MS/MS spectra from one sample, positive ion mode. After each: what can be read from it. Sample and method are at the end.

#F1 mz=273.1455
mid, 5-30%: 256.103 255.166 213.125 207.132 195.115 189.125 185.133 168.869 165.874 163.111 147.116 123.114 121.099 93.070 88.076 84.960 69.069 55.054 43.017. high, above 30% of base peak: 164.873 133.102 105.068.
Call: Neutral losses: C2H4O2 to 213.125. Main product ions: 213.125 C13H18NaO+, 189.125 C11H18NaO+, 147.116 C11H15+. Best ion formula, uncertain: C15H22NaO3+.

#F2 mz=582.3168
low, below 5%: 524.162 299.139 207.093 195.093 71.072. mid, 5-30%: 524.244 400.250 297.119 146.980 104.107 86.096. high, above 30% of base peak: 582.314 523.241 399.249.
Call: Assigned ions: 523.241 C25H41NaO8P+, 86.096 C5H12N+. Probably PC 20:3, C28H50NO8P, as [M+Na]+.

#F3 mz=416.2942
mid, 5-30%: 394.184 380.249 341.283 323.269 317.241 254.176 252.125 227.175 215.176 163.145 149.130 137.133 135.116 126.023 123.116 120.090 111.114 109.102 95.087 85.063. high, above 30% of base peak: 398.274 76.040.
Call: Low-mass fragments fit 135.116 C10H15+, 123.116 C9H15+. Formula: undetermined. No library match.

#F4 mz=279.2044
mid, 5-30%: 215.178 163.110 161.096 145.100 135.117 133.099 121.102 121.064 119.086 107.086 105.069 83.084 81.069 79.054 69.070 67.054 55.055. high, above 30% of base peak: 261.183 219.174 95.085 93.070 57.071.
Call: Low-mass fragments fit 95.085 C7H11+, 81.069 C6H9+, 79.054 C6H7+. Formula: undetermined. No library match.

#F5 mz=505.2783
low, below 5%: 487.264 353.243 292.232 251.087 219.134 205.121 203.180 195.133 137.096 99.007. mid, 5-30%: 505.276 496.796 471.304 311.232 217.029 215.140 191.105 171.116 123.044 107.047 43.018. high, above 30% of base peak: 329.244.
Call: Low-mass fragments fit 171.116 C13H15+, 123.044 C7H7O2+, 43.018 C2H3O+. Formula: undetermined. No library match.

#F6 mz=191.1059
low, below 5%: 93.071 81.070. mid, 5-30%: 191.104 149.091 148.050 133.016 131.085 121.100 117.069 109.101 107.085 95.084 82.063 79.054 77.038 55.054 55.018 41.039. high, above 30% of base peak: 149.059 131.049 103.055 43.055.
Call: Neutral losses: C3H6 to 149.059. Fragments: 131.049 C9H7O+, 43.055 C3H7+. Likely formula C12H14O2 ([M+H]+, ion C12H15O2+).

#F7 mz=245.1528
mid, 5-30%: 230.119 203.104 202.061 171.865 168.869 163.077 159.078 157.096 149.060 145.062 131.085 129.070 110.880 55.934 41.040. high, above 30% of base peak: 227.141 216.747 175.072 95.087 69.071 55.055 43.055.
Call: Neutral losses: H2O to 227.141. Fragments: 69.071 C5H9+, 55.055 C4H7+. Ion formula C16H21O2+; adduct and structure open. Much of the strong signal is not assigned to this ion.

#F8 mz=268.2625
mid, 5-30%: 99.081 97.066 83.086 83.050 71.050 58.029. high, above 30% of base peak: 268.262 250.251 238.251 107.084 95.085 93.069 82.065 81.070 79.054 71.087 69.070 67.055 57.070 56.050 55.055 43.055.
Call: Fragment formulas: 95.085 C7H11+, 93.069 C7H9+, 69.070 C5H9+, 67.055 C5H7+, 56.050 C3H6N+, 43.055 C3H7+. Ion formula C17H34NO+; adduct and structure open.

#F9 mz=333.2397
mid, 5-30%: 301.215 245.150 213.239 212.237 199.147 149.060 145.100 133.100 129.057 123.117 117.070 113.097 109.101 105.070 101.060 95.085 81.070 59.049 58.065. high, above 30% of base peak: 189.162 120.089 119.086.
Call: Low-mass fragments fit 119.086 C9H11+, 101.060 C5H9O2+, 81.070 C6H9+. Formula: undetermined. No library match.

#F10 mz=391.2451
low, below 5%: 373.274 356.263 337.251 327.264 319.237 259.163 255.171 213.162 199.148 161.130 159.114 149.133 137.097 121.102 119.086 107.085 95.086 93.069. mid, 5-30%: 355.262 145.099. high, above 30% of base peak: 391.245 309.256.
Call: Fragments: 213.162 C16H21+, 199.148 C15H19+, 149.133 C11H17+, 95.086 C7H11+. Likely formula C21H36O5 ([M+Na]+, ion C21H36NaO5+).

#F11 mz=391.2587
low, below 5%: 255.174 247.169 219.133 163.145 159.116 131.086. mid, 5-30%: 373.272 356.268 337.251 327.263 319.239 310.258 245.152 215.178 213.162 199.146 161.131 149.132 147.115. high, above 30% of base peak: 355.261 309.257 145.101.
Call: Low-mass fragments fit 149.132 C11H17+, 145.101 C11H13+. Formula: undetermined. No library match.

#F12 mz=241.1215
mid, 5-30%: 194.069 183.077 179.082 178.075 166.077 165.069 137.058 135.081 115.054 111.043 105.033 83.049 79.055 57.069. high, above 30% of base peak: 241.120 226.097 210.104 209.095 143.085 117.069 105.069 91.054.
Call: Neutral losses: CH4O to 209.095. Assigned ions: 209.095 C15H13O+, 117.069 C9H9+, 105.069 C8H9+, 91.054 C7H7+. Tentatively 3,5-Dimethoxystilbene, COc1cc(C=Cc2ccccc2)cc(OC)c1 (C16H16O2, [M+H]+).
Structure candidates for C16H16O2 [M+H]+, most likely first: 3,5-Dimethoxystilbene, COc1cc(C=Cc2ccccc2)cc(OC)c1, p=0.54; none of these, p=0.46

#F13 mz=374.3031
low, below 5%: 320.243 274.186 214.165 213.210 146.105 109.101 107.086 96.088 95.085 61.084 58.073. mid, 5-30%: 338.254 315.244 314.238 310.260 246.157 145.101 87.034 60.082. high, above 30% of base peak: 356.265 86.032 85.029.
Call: Low-mass fragments fit 145.101 C11H13+, 85.029 C4H5O2+. Often a marker: 85.029 (the acylcarnitine marker); isomers are possible. Formula: undetermined. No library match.

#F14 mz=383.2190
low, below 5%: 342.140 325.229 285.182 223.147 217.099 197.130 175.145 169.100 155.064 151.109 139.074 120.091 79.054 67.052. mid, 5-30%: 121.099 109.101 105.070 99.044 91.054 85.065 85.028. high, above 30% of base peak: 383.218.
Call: Assigned ions: 99.044 C5H7O2+, 91.054 C7H7+, 85.028 C4H5O2+. [M+Na]+ of C22H32O4; a weak lead is 11,17-dihydroxy-6-methylpregn-4-ene-3,20-dione, CC(=O)C1(O)CCC2C3CC(C)C4=CC(=O)CCC4(C)C3C(O)CC21C or something close to it.
Structure candidates for C22H32O4 [M+Na]+, most likely first: 11,17-dihydroxy-6-methylpregn-4-ene-3,20-dione, CC(=O)C1(O)CCC2C3CC(C)C4=CC(=O)CCC4(C)C3C(O)CC21C, p=0.40; 1-beta-hydroxymedroxyprogesterone, CC(=O)C1(O)CCC2C3CC(C)C4=CC(=O)CC(O)C4(C)C3CCC21C, p=0.19; 6-beta-hydroxymedroxyprogesterone, CC(=O)C1(O)CCC2C3CC(C)(O)C4=CC(=O)CCC4(C)C3CCC21C, p=0.09; CC(=O)C1(O)CCC2C3CCC4(C)CC(=O)CCC4(C)C3C(=O)CC21C, p=0.07; Resocortol, CCC(=O)C1(O)CCC2C3CCC4=CC(=O)CCC4(C)C3C(O)CC21C, p=0.05; none of these, p=0.20

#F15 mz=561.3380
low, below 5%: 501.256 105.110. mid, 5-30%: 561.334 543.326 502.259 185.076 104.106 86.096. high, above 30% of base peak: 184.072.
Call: Neutral losses: H2O to 543.326. Low-mass fragments fit 104.106 C5H14NO+, 86.096 C5H12N+. Often a marker: 104.106 (choline); isomers are possible. Formula: undetermined. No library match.

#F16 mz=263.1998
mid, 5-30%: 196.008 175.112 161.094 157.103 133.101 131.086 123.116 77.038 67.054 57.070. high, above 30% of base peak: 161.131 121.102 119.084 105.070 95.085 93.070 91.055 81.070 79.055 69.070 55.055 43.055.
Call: Main product ions: 93.070 C7H9+, 91.055 C7H7+. A weak lead: FA 17:3;O, C17H28O3, [M+H-H2O]+.

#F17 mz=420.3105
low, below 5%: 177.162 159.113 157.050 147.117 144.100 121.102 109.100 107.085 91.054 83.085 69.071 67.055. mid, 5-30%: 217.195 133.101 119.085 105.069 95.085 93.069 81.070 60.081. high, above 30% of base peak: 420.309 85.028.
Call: Peaks explained: 133.101 C10H13+, 85.028 C4H5O2+, 81.070 C6H9+, 60.081 C3H10N+. A weak lead: CAR 18:4, C25H41NO4, [M+H]+.

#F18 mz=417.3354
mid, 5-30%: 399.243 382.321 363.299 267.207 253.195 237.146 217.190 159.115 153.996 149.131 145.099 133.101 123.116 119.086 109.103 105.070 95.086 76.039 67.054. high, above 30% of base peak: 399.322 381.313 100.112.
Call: Neutral losses: 2 H2O to 381.313. Assigned ions: 381.313 C27H41O+, 119.086 C9H11+. Ion formula C27H45O3+; adduct and structure open.

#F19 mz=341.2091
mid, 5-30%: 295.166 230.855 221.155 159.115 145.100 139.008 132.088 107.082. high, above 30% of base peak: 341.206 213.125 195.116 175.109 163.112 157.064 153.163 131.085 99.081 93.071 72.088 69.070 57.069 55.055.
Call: Neutral losses: C2H6O to 295.166. Low-mass fragments fit 153.163 C11H21+, 69.070 C5H9+, 55.055 C4H7+. Formula: undetermined. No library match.

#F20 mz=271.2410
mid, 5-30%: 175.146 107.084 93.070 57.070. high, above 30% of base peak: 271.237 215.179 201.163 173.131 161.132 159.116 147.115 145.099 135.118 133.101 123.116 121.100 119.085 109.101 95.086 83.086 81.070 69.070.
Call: Neutral losses: C4H8 to 215.179. Low-mass fragments fit 161.132 C12H17+, 109.101 C8H13+, 69.070 C5H9+. Formula: undetermined. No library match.

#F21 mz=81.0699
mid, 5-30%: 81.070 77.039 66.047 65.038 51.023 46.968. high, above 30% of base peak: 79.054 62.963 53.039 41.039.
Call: The ion at 41.039 would be the monomer if this is a proton-bound dimer. Neutral losses: C2H4 to 53.039. Low-mass fragments fit 79.054 C6H7+, 51.023 C4H3+, 41.039 C3H5+. Formula: undetermined. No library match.

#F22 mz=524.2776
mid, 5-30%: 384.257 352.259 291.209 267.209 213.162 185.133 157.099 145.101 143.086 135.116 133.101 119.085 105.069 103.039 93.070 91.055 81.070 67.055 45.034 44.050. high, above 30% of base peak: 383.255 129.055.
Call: Low-mass fragments fit 129.055 C6H9O3+, 105.069 C8H9+, 93.070 C7H9+. Formula: undetermined. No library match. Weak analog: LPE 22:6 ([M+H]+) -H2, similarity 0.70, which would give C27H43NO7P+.

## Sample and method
Species: Homo sapiens
Acquired on: 6545 Q-TOF LC/MS
Dataset: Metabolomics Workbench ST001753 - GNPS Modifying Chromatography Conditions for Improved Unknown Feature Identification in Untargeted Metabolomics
